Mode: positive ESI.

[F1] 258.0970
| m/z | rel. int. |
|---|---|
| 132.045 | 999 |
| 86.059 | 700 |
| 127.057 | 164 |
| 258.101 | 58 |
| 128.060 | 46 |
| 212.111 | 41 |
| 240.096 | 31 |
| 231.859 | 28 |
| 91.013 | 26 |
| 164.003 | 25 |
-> Tentative formulas, best first: C15H16NOS+ (53% of fragment height). By mass alone: 86.059 C4H8NO+. RT 3.8 min.

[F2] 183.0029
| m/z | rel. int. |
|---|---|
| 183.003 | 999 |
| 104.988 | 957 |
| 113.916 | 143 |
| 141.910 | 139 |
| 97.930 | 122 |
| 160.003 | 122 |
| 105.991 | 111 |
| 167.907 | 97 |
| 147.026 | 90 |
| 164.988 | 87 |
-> Reads as inorganic or metal-containing ion. This scan alone may not settle the call. RT 3.9 min.

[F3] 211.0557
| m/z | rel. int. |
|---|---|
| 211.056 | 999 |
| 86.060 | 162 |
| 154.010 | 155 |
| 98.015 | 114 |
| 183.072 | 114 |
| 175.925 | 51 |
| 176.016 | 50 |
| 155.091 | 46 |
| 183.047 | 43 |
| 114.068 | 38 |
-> By mass alone: 86.060 C4H8NO+. RT 3.9 min.

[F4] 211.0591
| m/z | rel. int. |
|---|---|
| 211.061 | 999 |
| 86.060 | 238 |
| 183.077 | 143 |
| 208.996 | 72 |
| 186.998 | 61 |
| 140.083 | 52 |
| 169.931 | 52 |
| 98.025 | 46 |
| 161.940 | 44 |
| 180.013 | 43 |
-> No annotation. RT 4.2 min.

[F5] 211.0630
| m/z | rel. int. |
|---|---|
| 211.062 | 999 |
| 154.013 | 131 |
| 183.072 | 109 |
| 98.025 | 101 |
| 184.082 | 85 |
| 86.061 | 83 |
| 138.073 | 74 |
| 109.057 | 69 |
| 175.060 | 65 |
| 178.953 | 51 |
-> Unassigned. RT 4.6 min.

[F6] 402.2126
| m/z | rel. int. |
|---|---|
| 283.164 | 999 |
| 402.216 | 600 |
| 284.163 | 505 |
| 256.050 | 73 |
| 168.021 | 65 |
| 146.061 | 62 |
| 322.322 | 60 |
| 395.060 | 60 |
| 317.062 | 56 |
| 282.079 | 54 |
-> Tentative formulas, best first: C19H32NO8+ (39% of fragment height). RT 4.9 min.

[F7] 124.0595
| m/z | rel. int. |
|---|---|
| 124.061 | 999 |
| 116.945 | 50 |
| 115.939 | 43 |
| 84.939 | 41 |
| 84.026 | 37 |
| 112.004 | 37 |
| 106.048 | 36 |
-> Tentative composition C3H10NO4+. This scan alone may not settle the call. RT 7.0 min.

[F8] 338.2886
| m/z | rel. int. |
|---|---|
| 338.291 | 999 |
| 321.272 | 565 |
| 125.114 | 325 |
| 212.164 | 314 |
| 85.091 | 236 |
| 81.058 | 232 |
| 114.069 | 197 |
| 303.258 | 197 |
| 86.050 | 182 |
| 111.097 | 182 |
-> Unknown. RT 7.8 min.

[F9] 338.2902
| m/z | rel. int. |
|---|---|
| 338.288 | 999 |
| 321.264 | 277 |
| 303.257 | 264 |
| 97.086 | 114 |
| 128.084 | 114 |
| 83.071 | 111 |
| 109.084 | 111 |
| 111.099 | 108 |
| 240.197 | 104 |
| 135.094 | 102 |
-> Losses from the precursor: NH3 to 321.264. RT 7.9 min.

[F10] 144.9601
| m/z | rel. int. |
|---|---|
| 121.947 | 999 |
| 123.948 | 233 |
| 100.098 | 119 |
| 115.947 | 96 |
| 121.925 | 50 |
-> Reads as inorganic or metal-containing ion. This scan alone may not settle the call. RT 8.0 min.

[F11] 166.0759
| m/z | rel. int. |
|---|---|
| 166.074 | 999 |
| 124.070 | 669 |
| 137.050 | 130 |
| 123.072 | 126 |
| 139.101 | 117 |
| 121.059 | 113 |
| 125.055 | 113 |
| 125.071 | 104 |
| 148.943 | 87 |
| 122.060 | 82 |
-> Unknown. RT 8.2 min.

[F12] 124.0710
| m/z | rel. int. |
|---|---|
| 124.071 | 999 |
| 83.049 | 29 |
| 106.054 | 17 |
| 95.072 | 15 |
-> Tentative composition C2H10N3O3+. This scan alone may not settle the call. RT 8.3 min.

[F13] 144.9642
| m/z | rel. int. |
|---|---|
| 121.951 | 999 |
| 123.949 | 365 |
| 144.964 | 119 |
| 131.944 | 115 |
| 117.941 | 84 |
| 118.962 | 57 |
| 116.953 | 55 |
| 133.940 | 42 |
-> Reads as inorganic or metal-containing ion. RT 8.3 min.

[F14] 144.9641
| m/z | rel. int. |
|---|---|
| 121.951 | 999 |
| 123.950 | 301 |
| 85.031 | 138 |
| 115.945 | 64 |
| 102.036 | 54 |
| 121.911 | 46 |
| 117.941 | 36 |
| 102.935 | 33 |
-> Reads as inorganic or metal-containing ion. RT 8.4 min.

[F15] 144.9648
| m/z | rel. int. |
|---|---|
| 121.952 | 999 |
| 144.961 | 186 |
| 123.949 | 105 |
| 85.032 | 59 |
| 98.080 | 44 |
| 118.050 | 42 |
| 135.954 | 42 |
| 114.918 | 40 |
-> Reads as inorganic or metal-containing ion. RT 8.4 min.

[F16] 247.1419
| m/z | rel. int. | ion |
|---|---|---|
| 124.074 | 999 | C5H11NNaO+ |
| 148.070 | 199 |  |
| 247.145 | 190 |  |
| 125.079 | 169 |  |
| 143.073 | 119 |  |
| 189.084 | 93 |  |
| 88.067 | 89 |  |
| 120.066 | 89 |  |
| 165.105 | 80 |  |
| 204.049 | 80 |  |
-> Tentative composition C12H20N2NaO2+. This ion alone may not settle the call. RT 8.5 min.

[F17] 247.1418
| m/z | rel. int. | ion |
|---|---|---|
| 124.073 | 999 | C5H11NNaO+ |
| 135.953 | 138 |  |
| 202.946 | 92 |  |
| 148.073 | 85 | C7H11NNaO+ (C5H9NO lost) |
| 230.865 | 85 |  |
| 80.937 | 81 |  |
| 125.054 | 81 |  |
| 166.090 | 77 |  |
| 190.970 | 77 |  |
| 116.938 | 73 |  |
-> Tentative composition C12H20N2NaO2+. This ion alone may not settle the call. RT 8.6 min.

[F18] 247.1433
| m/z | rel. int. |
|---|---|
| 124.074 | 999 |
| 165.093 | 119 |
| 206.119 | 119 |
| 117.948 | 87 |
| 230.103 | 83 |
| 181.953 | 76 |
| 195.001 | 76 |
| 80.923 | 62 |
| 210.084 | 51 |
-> The ion at 124.074 would be the monomer if this is a proton-bound dimer. Tentative formulas, best first: C14H19N2O2+ (50% of fragment height). Top candidate: [M+H]+ of C14H18N2O2. If C14H19N2O2+: peaks explained: 206.119 C12H16NO2+, 124.074 C7H10NO+. RT 8.6 min.

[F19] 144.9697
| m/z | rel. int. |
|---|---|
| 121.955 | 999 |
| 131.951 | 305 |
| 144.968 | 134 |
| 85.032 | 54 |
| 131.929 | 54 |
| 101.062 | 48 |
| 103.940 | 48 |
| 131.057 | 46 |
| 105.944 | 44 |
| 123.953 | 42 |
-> Reads as inorganic or metal-containing ion. RT 8.9 min.

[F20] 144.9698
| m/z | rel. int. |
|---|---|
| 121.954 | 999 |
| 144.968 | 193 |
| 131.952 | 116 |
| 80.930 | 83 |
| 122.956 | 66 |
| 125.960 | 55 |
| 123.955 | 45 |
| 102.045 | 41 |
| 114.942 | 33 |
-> Reads as inorganic or metal-containing ion. RT 8.9 min.

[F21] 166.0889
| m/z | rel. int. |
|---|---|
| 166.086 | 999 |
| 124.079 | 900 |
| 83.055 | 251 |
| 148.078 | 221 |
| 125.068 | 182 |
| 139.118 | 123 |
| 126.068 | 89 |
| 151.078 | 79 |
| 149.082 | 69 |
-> Losses from the precursor: H2O to 148.078, C2H2O to 124.079. RT 9.3 min.

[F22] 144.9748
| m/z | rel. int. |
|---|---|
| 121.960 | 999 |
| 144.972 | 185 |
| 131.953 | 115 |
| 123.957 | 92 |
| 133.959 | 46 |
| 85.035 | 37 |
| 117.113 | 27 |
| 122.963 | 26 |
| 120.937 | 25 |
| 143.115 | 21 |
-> Reads as inorganic or metal-containing ion. RT 9.4 min.

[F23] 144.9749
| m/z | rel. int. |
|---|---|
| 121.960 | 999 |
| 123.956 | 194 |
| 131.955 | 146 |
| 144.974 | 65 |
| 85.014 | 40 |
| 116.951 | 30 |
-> Reads as inorganic or metal-containing ion. RT 9.4 min.

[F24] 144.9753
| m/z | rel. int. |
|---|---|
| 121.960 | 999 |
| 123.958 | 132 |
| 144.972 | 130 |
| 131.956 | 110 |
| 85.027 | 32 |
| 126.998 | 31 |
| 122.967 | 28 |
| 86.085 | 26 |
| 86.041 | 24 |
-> Reads as inorganic or metal-containing ion. RT 9.4 min.

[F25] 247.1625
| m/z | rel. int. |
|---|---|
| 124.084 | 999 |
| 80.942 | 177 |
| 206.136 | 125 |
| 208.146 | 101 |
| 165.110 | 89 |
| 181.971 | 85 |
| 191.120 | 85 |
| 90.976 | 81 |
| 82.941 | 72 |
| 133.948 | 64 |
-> Tentative composition C11H23N2O4+. This scan alone may not settle the call. RT 9.9 min.

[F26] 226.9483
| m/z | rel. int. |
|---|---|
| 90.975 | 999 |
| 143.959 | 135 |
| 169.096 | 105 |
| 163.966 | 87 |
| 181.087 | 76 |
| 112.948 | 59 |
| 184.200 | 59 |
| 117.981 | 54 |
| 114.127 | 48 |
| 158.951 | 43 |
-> Reads as inorganic or metal-containing ion. This scan alone may not settle the call. RT 9.9 min.

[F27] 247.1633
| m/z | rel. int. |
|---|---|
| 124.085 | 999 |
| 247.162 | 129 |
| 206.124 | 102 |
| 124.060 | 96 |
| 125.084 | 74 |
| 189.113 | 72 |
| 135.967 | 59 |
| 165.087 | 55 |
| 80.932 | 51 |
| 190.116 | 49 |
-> Tentative composition C11H23N2O4+. This scan alone may not settle the call. RT 9.9 min.

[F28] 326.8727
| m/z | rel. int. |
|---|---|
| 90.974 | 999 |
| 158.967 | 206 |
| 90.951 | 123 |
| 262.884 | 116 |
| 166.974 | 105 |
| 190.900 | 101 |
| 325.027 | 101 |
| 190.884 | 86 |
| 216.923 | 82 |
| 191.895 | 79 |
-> Reads as inorganic or metal-containing ion. This scan alone may not settle the call. RT 9.9 min.

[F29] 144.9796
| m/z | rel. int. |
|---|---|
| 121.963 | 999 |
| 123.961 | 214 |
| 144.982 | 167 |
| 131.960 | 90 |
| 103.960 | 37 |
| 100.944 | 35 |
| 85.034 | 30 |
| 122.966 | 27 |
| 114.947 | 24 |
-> Reads as inorganic or metal-containing ion. This scan alone may not settle the call. RT 9.9 min.

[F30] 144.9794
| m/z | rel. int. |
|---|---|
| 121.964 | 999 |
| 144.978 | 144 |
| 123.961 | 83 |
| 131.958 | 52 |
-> Reads as inorganic or metal-containing ion. This scan alone may not settle the call. RT 10.0 min.

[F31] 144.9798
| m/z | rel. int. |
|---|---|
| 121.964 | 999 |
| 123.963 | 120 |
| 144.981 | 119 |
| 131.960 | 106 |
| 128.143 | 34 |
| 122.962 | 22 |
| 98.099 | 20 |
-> Reads as inorganic or metal-containing ion. This scan alone may not settle the call. RT 10.0 min.

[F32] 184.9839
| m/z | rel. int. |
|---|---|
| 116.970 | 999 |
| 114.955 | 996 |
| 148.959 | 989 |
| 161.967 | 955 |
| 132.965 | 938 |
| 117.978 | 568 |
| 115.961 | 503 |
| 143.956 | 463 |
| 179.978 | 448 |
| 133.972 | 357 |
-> Reads as inorganic or metal-containing ion. RT 10.1 min.

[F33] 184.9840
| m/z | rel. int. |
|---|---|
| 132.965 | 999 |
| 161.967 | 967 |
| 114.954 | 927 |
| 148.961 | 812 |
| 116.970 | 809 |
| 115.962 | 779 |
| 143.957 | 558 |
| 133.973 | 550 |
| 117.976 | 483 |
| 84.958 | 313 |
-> Reads as inorganic or metal-containing ion. RT 10.1 min.

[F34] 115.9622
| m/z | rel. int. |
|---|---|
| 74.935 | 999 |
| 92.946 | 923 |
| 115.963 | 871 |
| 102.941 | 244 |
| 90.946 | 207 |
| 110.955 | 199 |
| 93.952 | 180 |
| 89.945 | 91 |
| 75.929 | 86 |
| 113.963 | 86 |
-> Reads as inorganic or metal-containing ion. RT 10.1 min.

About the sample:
Sample origin: Escherichia coli
Acquired on: maXis 4G
Preparation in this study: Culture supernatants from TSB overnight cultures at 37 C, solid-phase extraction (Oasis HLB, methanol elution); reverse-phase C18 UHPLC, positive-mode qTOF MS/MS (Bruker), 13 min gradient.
Sample metadata: material: culture supernatant; extract: solid-phase extraction, methanol eluate; medium: tryptic soy broth
Title: AMG Bloom Attack
